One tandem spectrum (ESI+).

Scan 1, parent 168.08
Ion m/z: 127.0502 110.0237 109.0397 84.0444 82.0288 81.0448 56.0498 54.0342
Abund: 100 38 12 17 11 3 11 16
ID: By mass alone: 54.0342 C3H4N+. No confident formula. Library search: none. Retention 6.8 min.

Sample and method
Mass spectrometer: Q Exactive
Study design: Reference metabolite standards were measured by pHILIC and HILIC LC-MS and MS/MS for metabolite identification. Standards were split into three mixtures to limit solubility, co-elution and isomer problems.
Sample: run type: standard; method: MS/MS fragmentation, positive mode; material: metabolite standard mixture 2 (amino acids, organic acids, sugars, lactones, carnitine, choline)
Dataset: Glasgow Polyomics Metabolite Standards (mainly amino acid, sugar, nucleotide, and TCA cycle metabolism) measured with pHILIC and HILIC gradients
MassIVE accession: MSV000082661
